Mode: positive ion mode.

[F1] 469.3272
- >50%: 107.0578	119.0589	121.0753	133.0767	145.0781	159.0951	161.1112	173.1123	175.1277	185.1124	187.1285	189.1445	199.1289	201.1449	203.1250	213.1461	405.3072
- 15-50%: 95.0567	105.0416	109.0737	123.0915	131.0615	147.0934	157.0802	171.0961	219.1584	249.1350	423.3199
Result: Neutral losses: CH2O2 to 423.3199. Fragments with one fitting formula: 123.0915 C7H11N2+. Formula: undetermined. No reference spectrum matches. Elutes at 241 s.

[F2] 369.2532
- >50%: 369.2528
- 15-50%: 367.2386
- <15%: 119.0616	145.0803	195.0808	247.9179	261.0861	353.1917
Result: Candidate ion formulas, none certain: C23H33N2O2+ (41% of fragment height). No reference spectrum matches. Elutes at 256 s.

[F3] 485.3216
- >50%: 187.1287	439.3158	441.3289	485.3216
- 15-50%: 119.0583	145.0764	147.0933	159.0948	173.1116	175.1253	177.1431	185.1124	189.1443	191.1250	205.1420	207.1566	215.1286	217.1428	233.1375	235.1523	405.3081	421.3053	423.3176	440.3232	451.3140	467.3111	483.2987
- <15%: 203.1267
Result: Neutral losses: H2O to 467.3111, CH2O2 to 439.3158, CH2O2 + H2O to 421.3053. Fragments with one fitting formula: 145.0764 C9H9N2+. Formula: undetermined. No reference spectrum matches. Elutes at 274 s.

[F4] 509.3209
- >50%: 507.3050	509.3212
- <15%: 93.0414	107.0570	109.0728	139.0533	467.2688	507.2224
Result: Candidate ion formulas, none certain: C39H41+ (41% of fragment height). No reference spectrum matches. Elutes at 277 s.

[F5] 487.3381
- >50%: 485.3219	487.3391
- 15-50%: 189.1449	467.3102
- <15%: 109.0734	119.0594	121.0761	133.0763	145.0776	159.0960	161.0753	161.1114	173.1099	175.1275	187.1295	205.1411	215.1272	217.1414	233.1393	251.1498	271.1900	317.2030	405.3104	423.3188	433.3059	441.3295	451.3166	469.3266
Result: Neutral losses: H2O to 469.3266, 2 H2O to 451.3166. Fragments with one fitting formula: 133.0763 C8H9N2+, 121.0761 C7H9N2+. Formula: undetermined. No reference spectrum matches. Elutes at 278 s.

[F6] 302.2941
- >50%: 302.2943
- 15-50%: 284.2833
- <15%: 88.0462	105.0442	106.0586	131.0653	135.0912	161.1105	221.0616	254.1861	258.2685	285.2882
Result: Neutral losses: H2O to 284.2833. Formula: undetermined. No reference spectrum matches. Elutes at 280 s.

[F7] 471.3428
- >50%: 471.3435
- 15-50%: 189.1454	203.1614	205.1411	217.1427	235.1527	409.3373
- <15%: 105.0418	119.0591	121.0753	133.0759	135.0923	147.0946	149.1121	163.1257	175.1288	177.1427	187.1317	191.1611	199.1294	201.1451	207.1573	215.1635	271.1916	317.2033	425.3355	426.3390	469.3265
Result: Neutral losses: CH2O2 to 425.3355. Fragments with one fitting formula: 133.0759 C8H9N2+. Formula: undetermined. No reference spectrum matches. Elutes at 311 s.

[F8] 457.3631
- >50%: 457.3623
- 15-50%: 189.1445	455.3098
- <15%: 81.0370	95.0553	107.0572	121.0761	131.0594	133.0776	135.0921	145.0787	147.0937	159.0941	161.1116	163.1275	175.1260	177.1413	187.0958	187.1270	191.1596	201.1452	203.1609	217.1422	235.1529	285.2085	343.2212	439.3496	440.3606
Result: Fragments with one fitting formula: 135.0921 C8H11N2+, 121.0761 C7H9N2+. Formula: undetermined. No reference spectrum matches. Elutes at 317 s.

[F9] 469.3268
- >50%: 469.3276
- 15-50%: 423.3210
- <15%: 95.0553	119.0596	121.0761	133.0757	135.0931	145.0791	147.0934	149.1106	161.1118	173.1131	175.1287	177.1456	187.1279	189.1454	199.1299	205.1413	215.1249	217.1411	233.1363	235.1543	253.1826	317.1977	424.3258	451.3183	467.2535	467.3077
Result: Neutral losses: CH2O2 to 423.3210. Fragments with one fitting formula: 133.0757 C8H9N2+, 121.0761 C7H9N2+. Formula: undetermined. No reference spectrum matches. Elutes at 319 s.

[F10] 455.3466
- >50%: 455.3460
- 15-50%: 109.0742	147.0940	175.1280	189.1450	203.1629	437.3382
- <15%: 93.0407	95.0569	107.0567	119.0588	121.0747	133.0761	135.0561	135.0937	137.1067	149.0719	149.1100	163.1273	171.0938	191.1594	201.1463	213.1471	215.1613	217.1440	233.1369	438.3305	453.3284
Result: Fragments with one fitting formula: 133.0761 C8H9N2+. Formula: undetermined. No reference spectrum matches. Elutes at 328 s.

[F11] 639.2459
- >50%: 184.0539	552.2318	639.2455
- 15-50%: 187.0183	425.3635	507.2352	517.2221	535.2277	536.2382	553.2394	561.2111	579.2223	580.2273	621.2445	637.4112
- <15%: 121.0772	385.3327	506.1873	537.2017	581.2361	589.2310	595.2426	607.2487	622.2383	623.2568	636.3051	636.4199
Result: Best ion formula, uncertain: C35H35N4O8+. This scan alone may not settle the call. Elutes at 335 s.

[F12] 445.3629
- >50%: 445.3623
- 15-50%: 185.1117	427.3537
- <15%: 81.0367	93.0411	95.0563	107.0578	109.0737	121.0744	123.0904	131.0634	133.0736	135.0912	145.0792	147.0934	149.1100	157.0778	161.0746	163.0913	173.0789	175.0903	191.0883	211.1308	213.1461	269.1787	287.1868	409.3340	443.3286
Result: Fragments with one fitting formula: 135.0912 C8H11N2+. Formula: undetermined. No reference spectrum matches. Elutes at 336 s.

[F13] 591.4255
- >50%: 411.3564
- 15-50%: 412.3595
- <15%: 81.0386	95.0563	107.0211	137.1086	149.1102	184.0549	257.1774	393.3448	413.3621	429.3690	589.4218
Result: Best ion formula, uncertain: C35H59O7+. This scan alone may not settle the call. Much of the strong signal is not assigned to this ion. Elutes at 363 s.

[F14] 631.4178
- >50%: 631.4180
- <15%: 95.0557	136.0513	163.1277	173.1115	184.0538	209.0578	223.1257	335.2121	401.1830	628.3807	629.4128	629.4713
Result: Best ion formula, uncertain: C35H60NaO8+. This scan alone may not settle the call. Elutes at 368 s.

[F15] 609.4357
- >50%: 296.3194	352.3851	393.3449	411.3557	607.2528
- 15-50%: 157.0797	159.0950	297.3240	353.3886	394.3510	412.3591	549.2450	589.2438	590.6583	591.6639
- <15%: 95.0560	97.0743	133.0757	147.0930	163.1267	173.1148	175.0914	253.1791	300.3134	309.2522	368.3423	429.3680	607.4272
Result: Best ion formula, uncertain: C35H61O8+. This ion alone may not settle the call. Elutes at 369 s.

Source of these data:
Organism: Trachymyrmex septentrionalis and its fungal garden
Mass spectrometer: impact HD
Material: fungus garden
Extract: dichloromethane:methanol 2:1
Latitude and longitude as deposited: 39.92 N, 74.52 W
Project: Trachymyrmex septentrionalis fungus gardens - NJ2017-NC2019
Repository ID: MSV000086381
